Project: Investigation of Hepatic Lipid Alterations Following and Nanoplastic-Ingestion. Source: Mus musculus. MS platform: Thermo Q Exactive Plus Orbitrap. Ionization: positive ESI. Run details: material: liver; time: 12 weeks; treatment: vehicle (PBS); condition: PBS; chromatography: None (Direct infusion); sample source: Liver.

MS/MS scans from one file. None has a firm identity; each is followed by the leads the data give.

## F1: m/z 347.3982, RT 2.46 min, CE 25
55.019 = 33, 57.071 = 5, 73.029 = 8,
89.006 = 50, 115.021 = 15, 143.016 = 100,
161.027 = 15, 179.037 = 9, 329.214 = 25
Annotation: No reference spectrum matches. Formula: undetermined. Fragments with one fitting formula: 73.029 C3H5O2+, 55.019 C3H3O+.

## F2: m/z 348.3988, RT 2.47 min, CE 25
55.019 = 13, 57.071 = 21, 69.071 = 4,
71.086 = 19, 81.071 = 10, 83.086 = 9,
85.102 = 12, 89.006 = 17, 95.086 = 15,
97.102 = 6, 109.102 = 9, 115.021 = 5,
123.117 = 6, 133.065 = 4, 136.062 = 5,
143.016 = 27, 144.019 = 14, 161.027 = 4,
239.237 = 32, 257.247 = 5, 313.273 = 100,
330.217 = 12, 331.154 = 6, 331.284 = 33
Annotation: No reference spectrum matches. Formula: undetermined. Fragments with one fitting formula: 109.102 C8H13+, 97.102 C7H13+, 95.086 C7H11+, 85.102 C6H13+, 83.086 C6H11+, 81.071 C6H9+, 71.086 C5H11+, 57.071 C4H9+.

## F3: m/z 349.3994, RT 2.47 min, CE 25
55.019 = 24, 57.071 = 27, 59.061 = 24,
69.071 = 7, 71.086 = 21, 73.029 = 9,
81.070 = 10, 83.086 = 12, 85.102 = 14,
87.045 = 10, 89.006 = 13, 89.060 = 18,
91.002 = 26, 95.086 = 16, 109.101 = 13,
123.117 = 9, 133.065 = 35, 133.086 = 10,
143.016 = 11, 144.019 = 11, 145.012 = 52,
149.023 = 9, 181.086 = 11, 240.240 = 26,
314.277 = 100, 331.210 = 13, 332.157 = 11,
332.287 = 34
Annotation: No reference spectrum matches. Formula: undetermined. Fragments with one fitting formula: 109.101 C8H13+, 95.086 C7H11+, 89.060 C4H9O2+, 87.045 C4H7O2+, 85.102 C6H13+, 83.086 C6H11+, 81.070 C6H9+, 73.029 C3H5O2+, 71.086 C5H11+, 69.071 C5H9+, 59.061 C2H7N2+, 57.071 C4H9+, 55.019 C3H3O+. Possible markers: 89.060 (polyethylene glycol unit).

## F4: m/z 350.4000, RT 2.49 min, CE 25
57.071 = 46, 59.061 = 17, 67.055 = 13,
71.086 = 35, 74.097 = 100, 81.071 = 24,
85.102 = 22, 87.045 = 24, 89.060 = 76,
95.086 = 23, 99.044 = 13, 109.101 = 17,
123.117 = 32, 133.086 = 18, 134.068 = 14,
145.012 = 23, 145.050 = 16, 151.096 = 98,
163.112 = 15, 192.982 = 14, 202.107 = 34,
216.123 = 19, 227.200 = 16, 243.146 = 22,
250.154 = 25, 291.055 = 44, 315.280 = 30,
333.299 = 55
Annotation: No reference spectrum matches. Formula: undetermined. Fragments with one fitting formula: 99.044 C5H7O2+, 95.086 C7H11+, 89.060 C4H9O2+, 87.045 C4H7O2+, 85.102 C6H13+, 81.071 C6H9+, 74.097 C4H12N+, 71.086 C5H11+, 67.055 C5H7+, 59.061 C2H7N2+. Possible markers: 89.060 (polyethylene glycol unit).

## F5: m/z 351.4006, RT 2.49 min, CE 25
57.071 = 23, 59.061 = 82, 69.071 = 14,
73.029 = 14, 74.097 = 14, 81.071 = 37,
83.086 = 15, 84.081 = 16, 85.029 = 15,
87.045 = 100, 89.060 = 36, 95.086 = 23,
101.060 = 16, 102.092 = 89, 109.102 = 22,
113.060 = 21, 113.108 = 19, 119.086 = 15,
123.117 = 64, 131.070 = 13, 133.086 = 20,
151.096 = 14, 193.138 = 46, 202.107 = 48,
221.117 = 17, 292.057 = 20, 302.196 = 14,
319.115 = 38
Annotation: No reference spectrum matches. Formula: undetermined. Fragments with one fitting formula: 109.102 C8H13+, 102.092 C5H12NO+, 101.060 C5H9O2+, 95.086 C7H11+, 89.060 C4H9O2+, 87.045 C4H7O2+, 85.029 C4H5O2+, 84.081 C5H10N+, 83.086 C6H11+, 81.071 C6H9+, 74.097 C4H12N+, 73.029 C3H5O2+, 69.071 C5H9+, 59.061 C2H7N2+, 57.071 C4H9+. Possible markers: 89.060 (polyethylene glycol unit), 84.081 (lysine or pipecolate immonium).

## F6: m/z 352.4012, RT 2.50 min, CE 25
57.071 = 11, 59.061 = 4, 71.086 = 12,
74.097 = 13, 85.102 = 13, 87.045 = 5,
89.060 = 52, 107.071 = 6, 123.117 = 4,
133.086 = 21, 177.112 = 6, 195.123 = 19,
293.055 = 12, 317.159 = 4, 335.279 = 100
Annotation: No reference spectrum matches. Formula: undetermined. Fragments with one fitting formula: 107.071 C4H11O3+, 89.060 C4H9O2+, 87.045 C4H7O2+, 85.102 C6H13+, 74.097 C4H12N+, 71.086 C5H11+, 57.071 C4H9+. Possible markers: 89.060 (polyethylene glycol unit).

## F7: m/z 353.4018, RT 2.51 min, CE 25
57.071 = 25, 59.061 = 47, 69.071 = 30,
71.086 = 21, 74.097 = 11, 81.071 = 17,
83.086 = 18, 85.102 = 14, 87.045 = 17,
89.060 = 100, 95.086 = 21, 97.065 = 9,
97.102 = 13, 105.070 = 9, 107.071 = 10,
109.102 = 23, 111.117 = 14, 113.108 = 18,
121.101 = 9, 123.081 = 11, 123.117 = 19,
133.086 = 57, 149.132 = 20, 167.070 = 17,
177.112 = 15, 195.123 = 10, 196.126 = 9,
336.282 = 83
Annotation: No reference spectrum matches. Formula: undetermined. Fragments with one fitting formula: 111.117 C8H15+, 109.102 C8H13+, 107.071 C4H11O3+, 105.070 C8H9+, 97.102 C7H13+, 97.065 C6H9O+, 95.086 C7H11+, 89.060 C4H9O2+, 87.045 C4H7O2+, 85.102 C6H13+, 83.086 C6H11+, 81.071 C6H9+, 74.097 C4H12N+, 71.086 C5H11+, 69.071 C5H9+, 59.061 C2H7N2+, 57.071 C4H9+. Possible markers: 89.060 (polyethylene glycol unit).

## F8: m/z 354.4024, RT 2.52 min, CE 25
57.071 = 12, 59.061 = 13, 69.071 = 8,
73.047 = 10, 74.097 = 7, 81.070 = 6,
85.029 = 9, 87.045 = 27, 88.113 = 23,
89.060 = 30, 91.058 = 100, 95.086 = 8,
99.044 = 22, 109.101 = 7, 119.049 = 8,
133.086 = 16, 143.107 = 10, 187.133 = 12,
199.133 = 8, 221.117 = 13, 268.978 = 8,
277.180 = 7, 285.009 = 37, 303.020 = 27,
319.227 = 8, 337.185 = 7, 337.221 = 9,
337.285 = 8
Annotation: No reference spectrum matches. Formula: undetermined. Fragments with one fitting formula: 99.044 C5H7O2+, 95.086 C7H11+, 89.060 C4H9O2+, 88.113 C5H14N+, 87.045 C4H7O2+, 85.029 C4H5O2+, 81.070 C6H9+, 74.097 C4H12N+, 69.071 C5H9+, 59.061 C2H7N2+, 57.071 C4H9+. Possible markers: 89.060 (polyethylene glycol unit).

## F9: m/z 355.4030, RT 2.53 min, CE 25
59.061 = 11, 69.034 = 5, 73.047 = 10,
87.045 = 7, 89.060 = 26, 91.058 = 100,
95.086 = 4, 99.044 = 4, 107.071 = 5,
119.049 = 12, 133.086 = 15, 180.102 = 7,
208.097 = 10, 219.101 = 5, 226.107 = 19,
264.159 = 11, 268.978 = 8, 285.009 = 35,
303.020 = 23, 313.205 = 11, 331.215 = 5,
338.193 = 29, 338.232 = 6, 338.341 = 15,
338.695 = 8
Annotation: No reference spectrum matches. Formula: undetermined. Fragments with one fitting formula: 89.060 C4H9O2+, 87.045 C4H7O2+, 69.034 C4H5O+, 59.061 C2H7N2+. Possible markers: 89.060 (polyethylene glycol unit).

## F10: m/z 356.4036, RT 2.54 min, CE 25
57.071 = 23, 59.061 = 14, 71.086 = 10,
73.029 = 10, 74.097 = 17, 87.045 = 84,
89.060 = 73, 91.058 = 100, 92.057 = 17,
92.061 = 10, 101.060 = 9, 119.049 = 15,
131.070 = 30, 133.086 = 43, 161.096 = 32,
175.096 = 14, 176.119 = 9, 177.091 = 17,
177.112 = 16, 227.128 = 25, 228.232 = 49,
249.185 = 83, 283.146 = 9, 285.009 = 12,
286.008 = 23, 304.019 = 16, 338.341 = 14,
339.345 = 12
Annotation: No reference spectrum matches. Formula: undetermined. Fragments with one fitting formula: 101.060 C5H9O2+, 89.060 C4H9O2+, 87.045 C4H7O2+, 74.097 C4H12N+, 73.029 C3H5O2+, 71.086 C5H11+, 59.061 C2H7N2+, 57.071 C4H9+. Possible markers: 89.060 (polyethylene glycol unit).

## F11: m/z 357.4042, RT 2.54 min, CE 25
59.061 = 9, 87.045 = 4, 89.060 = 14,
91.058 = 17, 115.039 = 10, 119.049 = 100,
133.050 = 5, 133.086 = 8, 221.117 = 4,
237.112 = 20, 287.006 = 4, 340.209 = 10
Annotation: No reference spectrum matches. Formula: undetermined. Fragments with one fitting formula: 89.060 C4H9O2+, 59.061 C2H7N2+.

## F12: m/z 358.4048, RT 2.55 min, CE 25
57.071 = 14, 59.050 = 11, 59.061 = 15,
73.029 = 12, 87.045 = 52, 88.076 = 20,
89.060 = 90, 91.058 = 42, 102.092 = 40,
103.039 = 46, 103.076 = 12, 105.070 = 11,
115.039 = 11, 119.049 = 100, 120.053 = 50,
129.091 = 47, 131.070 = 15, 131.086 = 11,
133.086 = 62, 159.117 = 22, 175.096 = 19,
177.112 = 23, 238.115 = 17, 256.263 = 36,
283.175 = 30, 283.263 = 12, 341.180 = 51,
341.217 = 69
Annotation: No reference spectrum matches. Formula: undetermined. Fragments with one fitting formula: 105.070 C8H9+, 103.076 C5H11O2+, 103.039 C4H7O3+, 102.092 C5H12NO+, 89.060 C4H9O2+, 88.076 C4H10NO+, 87.045 C4H7O2+, 73.029 C3H5O2+, 59.061 C2H7N2+, 59.050 C3H7O+, 57.071 C4H9+. Possible markers: 89.060 (polyethylene glycol unit).

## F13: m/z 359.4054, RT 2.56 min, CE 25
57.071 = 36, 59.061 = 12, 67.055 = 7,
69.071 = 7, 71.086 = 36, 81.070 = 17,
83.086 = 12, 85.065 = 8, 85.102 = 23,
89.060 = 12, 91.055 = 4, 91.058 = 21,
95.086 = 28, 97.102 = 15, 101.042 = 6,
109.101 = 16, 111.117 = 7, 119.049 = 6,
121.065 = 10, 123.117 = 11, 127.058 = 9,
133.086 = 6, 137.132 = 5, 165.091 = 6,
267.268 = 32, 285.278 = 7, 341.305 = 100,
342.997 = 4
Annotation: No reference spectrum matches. Formula: undetermined. Fragments with one fitting formula: 109.101 C8H13+, 97.102 C7H13+, 95.086 C7H11+, 89.060 C4H9O2+, 85.102 C6H13+, 85.065 C5H9O+, 83.086 C6H11+, 81.070 C6H9+, 71.086 C5H11+, 69.071 C5H9+, 67.055 C5H7+, 59.061 C2H7N2+, 57.071 C4H9+.

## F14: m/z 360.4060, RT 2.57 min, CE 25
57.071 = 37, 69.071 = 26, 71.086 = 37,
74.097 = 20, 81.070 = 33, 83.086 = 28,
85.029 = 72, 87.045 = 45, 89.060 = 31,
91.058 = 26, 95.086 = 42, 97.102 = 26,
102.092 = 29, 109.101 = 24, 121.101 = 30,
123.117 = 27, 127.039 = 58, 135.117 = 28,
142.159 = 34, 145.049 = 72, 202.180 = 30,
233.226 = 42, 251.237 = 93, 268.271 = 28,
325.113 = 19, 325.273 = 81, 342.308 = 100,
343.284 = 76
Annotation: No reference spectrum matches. Formula: undetermined. Fragments with one fitting formula: 102.092 C5H12NO+, 97.102 C7H13+, 95.086 C7H11+, 89.060 C4H9O2+, 87.045 C4H7O2+, 85.029 C4H5O2+, 83.086 C6H11+, 81.070 C6H9+, 74.097 C4H12N+, 71.086 C5H11+, 69.071 C5H9+, 57.071 C4H9+. Possible markers: 89.060 (polyethylene glycol unit).

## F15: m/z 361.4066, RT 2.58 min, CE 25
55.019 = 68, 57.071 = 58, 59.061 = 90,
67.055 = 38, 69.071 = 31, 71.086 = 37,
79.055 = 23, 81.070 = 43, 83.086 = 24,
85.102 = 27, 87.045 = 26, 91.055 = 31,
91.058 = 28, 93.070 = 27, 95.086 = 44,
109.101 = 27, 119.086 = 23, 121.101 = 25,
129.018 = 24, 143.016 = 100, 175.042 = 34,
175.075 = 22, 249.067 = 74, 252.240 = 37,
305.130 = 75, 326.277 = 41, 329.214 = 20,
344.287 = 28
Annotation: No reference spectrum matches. Formula: undetermined. Fragments with one fitting formula: 109.101 C8H13+, 95.086 C7H11+, 93.070 C7H9+, 91.055 C7H7+, 87.045 C4H7O2+, 85.102 C6H13+, 83.086 C6H11+, 81.070 C6H9+, 79.055 C6H7+, 71.086 C5H11+, 69.071 C5H9+, 67.055 C5H7+, 59.061 C2H7N2+, 57.071 C4H9+. Possible markers: 91.055 (benzyl or tropylium).

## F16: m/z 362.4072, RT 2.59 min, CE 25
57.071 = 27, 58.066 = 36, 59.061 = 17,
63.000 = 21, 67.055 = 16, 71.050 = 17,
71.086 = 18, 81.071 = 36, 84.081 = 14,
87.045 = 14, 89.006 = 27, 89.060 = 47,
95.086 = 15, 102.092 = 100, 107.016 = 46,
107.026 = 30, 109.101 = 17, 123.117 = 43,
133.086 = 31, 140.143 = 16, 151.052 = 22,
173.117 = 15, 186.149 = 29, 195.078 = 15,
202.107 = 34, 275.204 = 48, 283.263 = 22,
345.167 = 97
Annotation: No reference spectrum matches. Formula: undetermined. Fragments with one fitting formula: 109.101 C8H13+, 102.092 C5H12NO+, 95.086 C7H11+, 89.060 C4H9O2+, 87.045 C4H7O2+, 84.081 C5H10N+, 81.071 C6H9+, 71.086 C5H11+, 71.050 C4H7O+, 67.055 C5H7+, 59.061 C2H7N2+, 58.066 C3H8N+, 57.071 C4H9+. Possible markers: 89.060 (polyethylene glycol unit).

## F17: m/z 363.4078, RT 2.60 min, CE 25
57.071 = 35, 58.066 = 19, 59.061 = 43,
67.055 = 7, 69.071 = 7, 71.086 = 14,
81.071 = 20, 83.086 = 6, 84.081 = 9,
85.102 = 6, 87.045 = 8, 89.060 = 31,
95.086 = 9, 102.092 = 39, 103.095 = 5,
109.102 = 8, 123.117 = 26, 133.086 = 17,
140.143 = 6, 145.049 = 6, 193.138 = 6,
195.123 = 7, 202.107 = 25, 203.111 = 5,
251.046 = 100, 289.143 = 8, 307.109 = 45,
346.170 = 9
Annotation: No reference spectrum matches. Formula: undetermined. Fragments with one fitting formula: 109.102 C8H13+, 102.092 C5H12NO+, 95.086 C7H11+, 89.060 C4H9O2+, 87.045 C4H7O2+, 85.102 C6H13+, 84.081 C5H10N+, 83.086 C6H11+, 81.071 C6H9+, 71.086 C5H11+, 69.071 C5H9+, 67.055 C5H7+, 59.061 C2H7N2+, 58.066 C3H8N+, 57.071 C4H9+. Possible markers: 89.060 (polyethylene glycol unit).

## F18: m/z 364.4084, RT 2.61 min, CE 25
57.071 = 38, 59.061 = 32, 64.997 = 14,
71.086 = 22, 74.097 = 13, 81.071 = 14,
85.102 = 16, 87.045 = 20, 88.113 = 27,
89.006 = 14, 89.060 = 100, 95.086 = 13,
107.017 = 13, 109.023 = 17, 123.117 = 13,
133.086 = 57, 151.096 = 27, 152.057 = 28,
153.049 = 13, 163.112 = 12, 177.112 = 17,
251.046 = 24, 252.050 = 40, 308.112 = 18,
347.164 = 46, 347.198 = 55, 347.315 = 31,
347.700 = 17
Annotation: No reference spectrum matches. Formula: undetermined. Fragments with one fitting formula: 95.086 C7H11+, 89.060 C4H9O2+, 88.113 C5H14N+, 87.045 C4H7O2+, 85.102 C6H13+, 81.071 C6H9+, 74.097 C4H12N+, 71.086 C5H11+, 59.061 C2H7N2+, 57.071 C4H9+. Possible markers: 89.060 (polyethylene glycol unit).

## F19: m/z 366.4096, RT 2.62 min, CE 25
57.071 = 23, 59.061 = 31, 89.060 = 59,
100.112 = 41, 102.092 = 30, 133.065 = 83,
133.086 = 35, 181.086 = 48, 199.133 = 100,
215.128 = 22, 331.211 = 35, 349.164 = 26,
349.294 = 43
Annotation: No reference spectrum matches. Formula: undetermined. Fragments with one fitting formula: 102.092 C5H12NO+, 100.112 C6H14N+, 89.060 C4H9O2+, 59.061 C2H7N2+, 57.071 C4H9+. Possible markers: 89.060 (polyethylene glycol unit).
